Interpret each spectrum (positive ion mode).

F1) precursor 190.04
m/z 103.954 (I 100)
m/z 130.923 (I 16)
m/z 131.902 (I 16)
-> Likely inorganic or metal-containing ion. This scan alone may not settle the call. Confidence 0.78. It comes off at 16.6 min.

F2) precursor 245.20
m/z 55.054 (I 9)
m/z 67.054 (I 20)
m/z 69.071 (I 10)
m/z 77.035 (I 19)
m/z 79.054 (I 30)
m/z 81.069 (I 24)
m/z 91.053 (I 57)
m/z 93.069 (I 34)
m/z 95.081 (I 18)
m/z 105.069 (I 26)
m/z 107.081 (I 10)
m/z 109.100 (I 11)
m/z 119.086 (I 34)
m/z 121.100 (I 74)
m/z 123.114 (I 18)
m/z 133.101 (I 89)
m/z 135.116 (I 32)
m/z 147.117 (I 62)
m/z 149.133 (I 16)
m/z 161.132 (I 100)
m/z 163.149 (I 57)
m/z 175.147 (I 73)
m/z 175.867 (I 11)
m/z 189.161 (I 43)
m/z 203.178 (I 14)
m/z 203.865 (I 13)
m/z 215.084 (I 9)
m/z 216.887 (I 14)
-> Likely inorganic or metal-containing ion. This scan alone may not settle the call. Confidence 0.78. It comes off at 16.7 min.

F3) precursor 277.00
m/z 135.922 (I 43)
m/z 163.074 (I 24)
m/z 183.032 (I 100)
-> Likely inorganic or metal-containing ion. This scan alone may not settle the call. Confidence 0.78. It comes off at 16.6 min.

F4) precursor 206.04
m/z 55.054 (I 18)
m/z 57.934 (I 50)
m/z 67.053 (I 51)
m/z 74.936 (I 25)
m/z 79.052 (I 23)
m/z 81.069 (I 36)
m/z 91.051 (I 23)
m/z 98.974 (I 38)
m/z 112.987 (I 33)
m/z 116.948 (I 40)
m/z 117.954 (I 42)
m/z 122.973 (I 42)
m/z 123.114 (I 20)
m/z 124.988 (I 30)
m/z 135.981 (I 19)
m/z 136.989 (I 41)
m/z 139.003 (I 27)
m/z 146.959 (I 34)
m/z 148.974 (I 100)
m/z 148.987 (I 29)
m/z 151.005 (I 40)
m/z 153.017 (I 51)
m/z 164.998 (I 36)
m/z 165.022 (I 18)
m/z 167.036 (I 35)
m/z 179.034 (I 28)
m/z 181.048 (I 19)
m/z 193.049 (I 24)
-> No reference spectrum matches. No formula scored well. It comes off at 16.6 min.

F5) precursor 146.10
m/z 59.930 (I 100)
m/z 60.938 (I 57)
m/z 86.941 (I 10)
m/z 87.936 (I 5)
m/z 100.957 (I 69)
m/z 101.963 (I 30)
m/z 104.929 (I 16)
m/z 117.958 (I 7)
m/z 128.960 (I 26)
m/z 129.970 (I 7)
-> Likely inorganic or metal-containing ion. Confidence 0.80. It comes off at 16.5 min.

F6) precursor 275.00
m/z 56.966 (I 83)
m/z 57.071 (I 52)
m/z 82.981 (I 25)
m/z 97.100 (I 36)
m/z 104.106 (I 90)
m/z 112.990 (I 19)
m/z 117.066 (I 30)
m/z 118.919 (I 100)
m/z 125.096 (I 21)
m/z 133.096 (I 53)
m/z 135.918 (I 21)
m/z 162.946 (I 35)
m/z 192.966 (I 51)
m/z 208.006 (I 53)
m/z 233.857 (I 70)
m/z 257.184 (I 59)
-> Likely inorganic or metal-containing ion. This scan alone may not settle the call. Confidence 0.78. It comes off at 16.5 min.

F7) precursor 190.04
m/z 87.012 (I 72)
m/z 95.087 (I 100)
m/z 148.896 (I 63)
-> Likely inorganic or metal-containing ion. This scan alone may not settle the call. Confidence 0.78. It comes off at 16.6 min.

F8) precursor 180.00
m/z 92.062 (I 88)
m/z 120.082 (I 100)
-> Likely inorganic or metal-containing ion. This scan alone may not settle the call. Confidence 0.78. It comes off at 16.4 min.

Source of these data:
Source: Mus musculus
Instrument: ABI Sciex 5600 TripleTOF
Preparation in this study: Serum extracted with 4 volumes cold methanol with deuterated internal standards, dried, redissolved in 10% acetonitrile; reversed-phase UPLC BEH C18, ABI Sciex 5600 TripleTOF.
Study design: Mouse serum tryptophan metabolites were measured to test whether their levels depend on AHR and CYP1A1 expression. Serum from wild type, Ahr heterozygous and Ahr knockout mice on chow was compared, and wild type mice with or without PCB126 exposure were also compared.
Treatment: none (chow diet)
Genotype: Ahr heterozygous (Ahr+/-)
Material: serum
This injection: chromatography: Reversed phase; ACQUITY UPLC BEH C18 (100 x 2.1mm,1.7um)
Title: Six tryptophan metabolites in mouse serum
